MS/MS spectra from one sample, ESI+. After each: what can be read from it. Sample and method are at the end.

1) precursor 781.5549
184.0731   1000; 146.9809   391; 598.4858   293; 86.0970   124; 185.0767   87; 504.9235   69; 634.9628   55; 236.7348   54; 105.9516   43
A weak lead: PC 36:5, C44H78NO8P, [M+H]+. What was isolated is the M+1 isotope of that ion. (p = 0.59). Eluted at 8.8 min.

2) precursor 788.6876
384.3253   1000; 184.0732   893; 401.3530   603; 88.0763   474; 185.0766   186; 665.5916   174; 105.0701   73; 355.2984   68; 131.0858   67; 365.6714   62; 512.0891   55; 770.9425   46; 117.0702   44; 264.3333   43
Fragments with one fitting formula: 131.0858 C10H11+, 105.0701 C8H9+, 88.0763 C4H10NO+. No confident formula. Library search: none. Eluted at 8.8 min.

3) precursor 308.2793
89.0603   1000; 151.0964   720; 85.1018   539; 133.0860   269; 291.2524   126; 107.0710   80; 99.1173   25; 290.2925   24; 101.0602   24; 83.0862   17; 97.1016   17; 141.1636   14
[M+NH4]+ of C16H34O4; a weak lead is 2-[2-(2-decoxyethoxy)ethoxy]ethanol, CCCCCCCCCCOCCOCCOCCO or something close to it. Class: Organooxygen compounds. (p = 0.52). Eluted at 8.3 min.
Structure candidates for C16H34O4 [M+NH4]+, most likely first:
  2-[2-(2-decoxyethoxy)ethoxy]ethanol, CCCCCCCCCCOCCOCCOCCO, p=0.44
  2-[2-[2-(8-methylnonoxy)ethoxy]ethoxy]ethanol, CC(C)CCCCCCCOCCOCCOCCO, p=0.11
  not listed, p=0.45
Assigned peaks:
  85.1018 = C6H13+
  107.0710 = C4H11O3+
  151.0964 = C6H15O4+

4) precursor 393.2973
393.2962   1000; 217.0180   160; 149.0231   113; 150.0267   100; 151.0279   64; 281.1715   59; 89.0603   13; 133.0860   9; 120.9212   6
Fragments with one fitting formula: 133.0860 C6H13O3+, 89.0603 C4H9O2+. No confident formula. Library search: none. Eluted at 8.3 min.

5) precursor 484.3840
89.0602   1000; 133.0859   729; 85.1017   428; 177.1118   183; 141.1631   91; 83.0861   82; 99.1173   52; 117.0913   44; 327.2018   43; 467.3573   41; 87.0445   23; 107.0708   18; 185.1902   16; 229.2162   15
[M+NH4]+ of C24H50O8; a weak lead is CCCCCCCCCCOCCOCCOCCOCCOCCOCCOCCO or something close to it. Class: Organooxygen compounds. (p = 0.54). Eluted at 8.7 min.
Structure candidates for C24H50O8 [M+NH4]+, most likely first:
  CCCCCCCCCCOCCOCCOCCOCCOCCOCCOCCO, p=0.54
  not listed, p=0.46
Assigned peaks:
  83.0861 = C6H11+
  85.1017 = C6H13+
  89.0602 = C4H9O2+
  99.1173 = C7H15+
  117.0913 = C6H13O2+
  133.0859 = C6H13O3+
  327.2018 = C14H31O8+

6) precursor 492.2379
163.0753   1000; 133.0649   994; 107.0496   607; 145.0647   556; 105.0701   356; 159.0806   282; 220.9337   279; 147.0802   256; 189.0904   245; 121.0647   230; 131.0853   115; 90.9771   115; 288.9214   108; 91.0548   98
Ion C29H34NO6+, likely [M+NH4]+ of C29H30O6; structure open. Class: Benzene and substituted derivatives. (p = 0.99). Eluted at 8.9 min.
Structure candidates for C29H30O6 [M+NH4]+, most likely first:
  c1ccc(OCC2CO2)c(Cc2cccc(Cc3ccccc3OCC3CO3)c2OCC2CO2)c1, p=0.09
  CC(c1ccc(OCC2CO2)cc1)(c1ccc(OCC2CO2)cc1)c1ccc(OCC2CO2)cc1, p=0.06
  c1cc(OCC2CO2)ccc1Cc1ccc(Cc2ccc(OCC3CO3)cc2)c(OCC2CO2)c1, p=0.04
  not listed, p=0.81
Assigned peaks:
  91.0548 = C7H7+
  105.0701 = C8H9+
  107.0496 = C7H7O+
  121.0647 = C8H9O+
  131.0853 = C10H11+
  133.0649 = C9H9O+
  145.0647 = C10H9O+
  147.0802 = C10H11O+
  159.0806 = C11H11O+
  163.0753 = C10H11O2+

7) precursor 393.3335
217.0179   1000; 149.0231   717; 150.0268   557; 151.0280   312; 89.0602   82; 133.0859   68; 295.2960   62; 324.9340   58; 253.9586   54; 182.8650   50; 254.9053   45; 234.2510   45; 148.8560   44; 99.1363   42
Fragments with one fitting formula: 133.0859 C6H13O3+, 89.0602 C4H9O2+. No confident formula. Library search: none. Eluted at 8.6 min.

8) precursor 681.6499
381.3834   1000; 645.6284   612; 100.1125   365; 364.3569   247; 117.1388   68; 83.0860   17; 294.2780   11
Ion formula C42H85N2O4+; adduct and structure open. Eluted at 8.3 min.

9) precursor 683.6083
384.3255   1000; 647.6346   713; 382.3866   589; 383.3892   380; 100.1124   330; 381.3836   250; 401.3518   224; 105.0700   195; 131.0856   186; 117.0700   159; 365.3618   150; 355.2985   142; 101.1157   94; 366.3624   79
Neutral losses: HCl to 647.6346. Fragments with one fitting formula: 131.0856 C10H11+, 117.0700 C9H9+, 105.0700 C8H9+, 100.1124 C6H14N+. No confident formula. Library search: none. Eluted at 8.9 min.

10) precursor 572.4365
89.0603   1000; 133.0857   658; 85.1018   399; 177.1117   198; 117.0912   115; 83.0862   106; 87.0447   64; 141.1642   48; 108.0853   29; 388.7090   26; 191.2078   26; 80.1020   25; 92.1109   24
[M+NH4]+ of C28H58O10; a weak lead is CCCCCCCCCCOCCOCCOCCOCCOCCOCCOCCOCCOCCO or something close to it. Class: Organooxygen compounds. (p = 0.52). Eluted at 8.7 min.
Structure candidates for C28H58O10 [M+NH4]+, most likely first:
  CCCCCCCCCCOCCOCCOCCOCCOCCOCCOCCOCCOCCO, p=0.32
  CC(C)CCCCCCCOCCOCCOCCOCCOCCOCCOCCOCCOCCO, p=0.04
  not listed, p=0.64
Assigned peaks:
  83.0862 = C6H11+
  85.1018 = C6H13+
  87.0447 = C4H7O2+
  89.0603 = C4H9O2+
  117.0912 = C6H13O2+
  133.0857 = C6H13O3+
  141.1642 = C10H21+

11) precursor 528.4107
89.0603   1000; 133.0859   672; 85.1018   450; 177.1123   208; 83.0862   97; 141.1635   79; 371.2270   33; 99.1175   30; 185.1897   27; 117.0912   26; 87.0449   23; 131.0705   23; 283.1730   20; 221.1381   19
[M+NH4]+ of C26H54O9; a weak lead is CCCCCCCCCCOCCOCCOCCOCCOCCOCCOCCOCCO or something close to it. Class: Organooxygen compounds. (p = 0.52). Eluted at 8.3 min.
Structure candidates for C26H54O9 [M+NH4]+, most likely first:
  CCCCCCCCCCOCCOCCOCCOCCOCCOCCOCCOCCO, p=0.47
  CC(C)CCCCCCCOCCOCCOCCOCCOCCOCCOCCOCCO, p=0.08
  CCCCCC(CCC)COCCOCCOCCOCCOCCOCCOCCOCCO, p=0.04
  not listed, p=0.41
Assigned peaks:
  83.0862 = C6H11+
  85.1018 = C6H13+
  89.0603 = C4H9O2+
  133.0859 = C6H13O3+
  141.1635 = C10H21+
  177.1123 = C8H17O4+

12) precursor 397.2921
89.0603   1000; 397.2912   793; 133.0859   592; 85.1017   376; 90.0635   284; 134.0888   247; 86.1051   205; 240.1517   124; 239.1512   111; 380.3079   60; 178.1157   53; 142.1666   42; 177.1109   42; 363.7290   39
Fragments with one fitting formula: 133.0859 C6H13O3+, 89.0603 C4H9O2+, 85.1017 C6H13+. Commonly read as 133.0859 (polyethylene glycol unit), 89.0603 (polyethylene glycol unit), though other structures fit. No confident formula. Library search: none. Eluted at 8.2 min.

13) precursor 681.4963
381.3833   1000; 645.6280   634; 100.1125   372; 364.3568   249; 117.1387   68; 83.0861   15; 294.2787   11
Fragments with one fitting formula: 117.1387 C6H17N2+, 100.1125 C6H14N+. No confident formula. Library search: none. Eluted at 8.9 min.

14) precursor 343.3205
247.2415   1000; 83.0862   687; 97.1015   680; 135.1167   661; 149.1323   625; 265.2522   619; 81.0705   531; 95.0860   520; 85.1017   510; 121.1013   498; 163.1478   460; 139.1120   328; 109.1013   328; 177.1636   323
Ion C21H43O3+, likely [M+H]+ of C21H42O3; structure open. Class: Fatty Acyls. (p = 0.99). Eluted at 8.4 min.
Assigned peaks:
  81.0705 = C6H9+
  83.0862 = C6H11+
  85.1017 = C6H13+
  95.0860 = C7H11+
  97.1015 = C7H13+
  109.1013 = C8H13+
  121.1013 = C9H13+
  135.1167 = C10H15+
  139.1120 = C9H15O+
  149.1323 = C11H17+
  163.1478 = C12H19+
  177.1636 = C13H21+

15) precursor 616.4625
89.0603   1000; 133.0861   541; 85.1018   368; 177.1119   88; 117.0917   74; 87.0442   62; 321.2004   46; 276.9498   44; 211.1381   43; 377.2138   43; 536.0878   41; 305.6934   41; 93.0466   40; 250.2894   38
[M+NH4]+ of C30H62O11; a weak lead is CCCCCCCCCCOCCOCCOCCOCCOCCOCCOCCOCCOCCOCCO or something close to it. Class: Organooxygen compounds. (p = 0.52). Eluted at 8.5 min.
Structure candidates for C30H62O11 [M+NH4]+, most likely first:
  CCCCCCCCCCOCCOCCOCCOCCOCCOCCOCCOCCOCCOCCO, p=0.36
  not listed, p=0.64
Assigned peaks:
  85.1018 = C6H13+
  87.0442 = C4H7O2+
  89.0603 = C4H9O2+
  117.0917 = C6H13O2+
  133.0861 = C6H13O3+
  177.1119 = C8H17O4+

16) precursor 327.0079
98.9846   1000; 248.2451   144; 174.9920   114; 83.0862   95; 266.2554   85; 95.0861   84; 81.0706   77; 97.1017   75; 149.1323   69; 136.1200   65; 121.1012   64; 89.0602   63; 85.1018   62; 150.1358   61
Ion formula probably C9H19Cl3O4P+. Eluted at 8.4 min.

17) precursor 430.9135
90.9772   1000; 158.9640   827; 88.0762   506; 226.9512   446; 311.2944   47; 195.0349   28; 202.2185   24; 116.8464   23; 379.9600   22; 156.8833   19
Reads as salt cluster ion (C6H6O12Na7+). (p = 0.84). Eluted at 8.8 min.

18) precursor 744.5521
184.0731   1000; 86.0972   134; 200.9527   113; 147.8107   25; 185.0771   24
Ion formula probably C41H79NO8P+. Class: Glycerophospholipids. (p = 0.89). Eluted at 8.2 min.
Assigned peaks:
  86.0972 = C5H12N+
  184.0731 = C5H15NO4P+

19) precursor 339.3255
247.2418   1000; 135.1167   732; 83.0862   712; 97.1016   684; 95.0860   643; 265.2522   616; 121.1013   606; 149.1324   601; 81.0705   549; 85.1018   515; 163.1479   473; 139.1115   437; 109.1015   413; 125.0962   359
Ion formula C22H43O2+; adduct and structure open. Class: Fatty Acyls. (p = 1.00). Eluted at 8.9 min.
Assigned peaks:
  81.0705 = C6H9+
  83.0862 = C6H11+
  85.1018 = C6H13+
  95.0860 = C7H11+
  97.1016 = C7H13+
  109.1015 = C8H13+
  121.1013 = C9H13+
  125.0962 = C8H13O+
  135.1167 = C10H15+
  139.1115 = C9H15O+
  149.1324 = C11H17+
  163.1479 = C12H19+

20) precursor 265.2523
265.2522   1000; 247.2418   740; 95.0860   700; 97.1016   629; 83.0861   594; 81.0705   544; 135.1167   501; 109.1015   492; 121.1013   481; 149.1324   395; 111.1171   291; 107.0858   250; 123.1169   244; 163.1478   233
Ion formula C18H33O+; adduct and structure open. Class: Fatty Acyls. (p = 1.00). Eluted at 8.8 min.
Assigned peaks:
  81.0705 = C6H9+
  83.0861 = C6H11+
  95.0860 = C7H11+
  97.1016 = C7H13+
  107.0858 = C8H11+
  109.1015 = C8H13+
  111.1171 = C8H15+
  121.1013 = C9H13+
  123.1169 = C9H15+
  135.1167 = C10H15+
  149.1324 = C11H17+
  163.1478 = C12H19+
  265.2522 = C18H33O+ precursor

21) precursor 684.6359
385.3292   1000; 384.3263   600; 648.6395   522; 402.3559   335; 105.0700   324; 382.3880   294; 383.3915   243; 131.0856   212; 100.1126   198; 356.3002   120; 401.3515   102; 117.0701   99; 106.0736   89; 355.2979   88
Fragments with one fitting formula: 131.0856 C10H11+, 117.0701 C9H9+, 105.0700 C8H9+, 100.1126 C6H14N+. No confident formula. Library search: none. Eluted at 8.9 min.

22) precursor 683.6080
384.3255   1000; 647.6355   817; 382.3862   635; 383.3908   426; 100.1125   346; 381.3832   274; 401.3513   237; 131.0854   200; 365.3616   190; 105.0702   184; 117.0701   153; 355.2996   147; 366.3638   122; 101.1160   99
Neutral losses: HCl to 647.6355. Fragments with one fitting formula: 117.0701 C9H9+, 105.0702 C8H9+, 100.1125 C6H14N+. No confident formula. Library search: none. Eluted at 8.2 min.

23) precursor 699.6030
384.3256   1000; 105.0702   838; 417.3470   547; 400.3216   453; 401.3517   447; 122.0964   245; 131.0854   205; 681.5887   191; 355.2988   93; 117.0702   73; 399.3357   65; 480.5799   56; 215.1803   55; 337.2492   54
Ion formula probably C44H79N2O4+. (p = 0.64). Eluted at 8.7 min.
Structure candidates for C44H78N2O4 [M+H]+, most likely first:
  CCCCCCC(O)CC=CCCCCCCCC(=O)NCc1cccc(CNC(=O)CCCCCCCCCCC(O)CCCCCC)c1 (in silico), p=0.15
  not listed, p=0.85
Assigned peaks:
  105.0702 = C8H9+
  117.0702 = C9H9+
  122.0964 = C8H12N+
  131.0854 = C10H11+
  215.1803 = C16H23+
  337.2492 = C19H33N2O3+
  400.3216 = C26H42NO2+

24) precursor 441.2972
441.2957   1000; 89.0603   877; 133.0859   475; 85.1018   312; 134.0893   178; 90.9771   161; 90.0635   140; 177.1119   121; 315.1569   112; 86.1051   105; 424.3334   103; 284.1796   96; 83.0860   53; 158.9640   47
Fragments with one fitting formula: 133.0859 C6H13O3+, 89.0603 C4H9O2+, 85.1018 C6H13+, 83.0860 C6H11+. Commonly read as 133.0859 (polyethylene glycol unit), 89.0603 (polyethylene glycol unit), though other structures fit. Ranked ion formulas (unconfirmed): C21H46O7P+ (score 0.42, explains 44%). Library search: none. Eluted at 8.8 min.

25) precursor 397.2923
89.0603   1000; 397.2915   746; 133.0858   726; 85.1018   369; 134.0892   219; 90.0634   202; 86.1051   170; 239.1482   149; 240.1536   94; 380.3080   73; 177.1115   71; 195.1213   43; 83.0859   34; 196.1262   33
Fragments with one fitting formula: 89.0603 C4H9O2+, 85.1018 C6H13+. Commonly read as 89.0603 (polyethylene glycol unit), though other structures fit. No confident formula. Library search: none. Eluted at 8.9 min.

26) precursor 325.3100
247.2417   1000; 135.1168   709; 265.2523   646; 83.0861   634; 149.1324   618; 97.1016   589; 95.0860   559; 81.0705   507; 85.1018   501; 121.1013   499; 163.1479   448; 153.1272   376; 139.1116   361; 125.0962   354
Ion formula C21H41O2+; adduct and structure open. Class: Fatty Acyls. (p = 1.00). Eluted at 8.3 min.
Assigned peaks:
  81.0705 = C6H9+
  83.0861 = C6H11+
  85.1018 = C6H13+
  95.0860 = C7H11+
  97.1016 = C7H13+
  121.1013 = C9H13+
  125.0962 = C8H13O+
  135.1168 = C10H15+
  139.1116 = C9H15O+
  149.1324 = C11H17+
  153.1272 = C10H17O+
  163.1479 = C12H19+

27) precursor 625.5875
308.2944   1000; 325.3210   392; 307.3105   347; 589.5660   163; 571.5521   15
Ion formula C38H77N2O4+; adduct and structure open. Eluted at 8.9 min.

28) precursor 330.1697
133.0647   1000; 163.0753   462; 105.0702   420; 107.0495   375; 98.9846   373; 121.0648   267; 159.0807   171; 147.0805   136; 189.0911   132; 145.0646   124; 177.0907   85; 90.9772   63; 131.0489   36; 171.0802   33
[M+NH4]+ of C19H20O4; a weak lead is c1cc(OCC2CO2)ccc1Cc1ccc(OCC2CO2)cc1 or something close to it. Class: Benzene and substituted derivatives. (p = 0.57). Eluted at 8.9 min.
Structure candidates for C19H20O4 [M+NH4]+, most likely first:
  c1cc(OCC2CO2)ccc1Cc1ccc(OCC2CO2)cc1, p=0.15
  c1ccc(OCC2CO2)c(Cc2ccccc2OCC2CO2)c1, p=0.12
  c1ccc(OCC2CO2)c(Cc2ccc(OCC3CO3)cc2)c1, p=0.07
  not listed, p=0.66
Assigned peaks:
  105.0702 = C8H9+
  107.0495 = C7H7O+
  121.0648 = C8H9O+
  133.0647 = C9H9O+
  145.0646 = C10H9O+
  147.0805 = C10H11O+
  159.0807 = C11H11O+
  163.0753 = C10H11O2+
  177.0907 = C11H13O2+
  189.0911 = C12H13O2+

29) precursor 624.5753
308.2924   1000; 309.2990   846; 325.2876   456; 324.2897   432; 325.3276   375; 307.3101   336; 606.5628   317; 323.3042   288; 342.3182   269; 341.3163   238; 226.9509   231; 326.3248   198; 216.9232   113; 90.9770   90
Ion formula probably C38H75N2O4+. What was isolated is the M+1 isotope of that ion. Eluted at 8.6 min.

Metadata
Organism or sample type: Homo sapiens
Instrument: Exactive (Thermo Scientific)
Preparation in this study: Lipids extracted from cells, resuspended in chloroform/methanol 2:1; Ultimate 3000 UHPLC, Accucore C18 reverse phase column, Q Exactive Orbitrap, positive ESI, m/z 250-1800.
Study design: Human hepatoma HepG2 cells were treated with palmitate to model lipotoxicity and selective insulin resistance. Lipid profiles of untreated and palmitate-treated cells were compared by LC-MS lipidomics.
Sample metadata: strain: HepG2; extract: chloroform/methanol; treatment: untreated control; material: hepatoma cells
Project: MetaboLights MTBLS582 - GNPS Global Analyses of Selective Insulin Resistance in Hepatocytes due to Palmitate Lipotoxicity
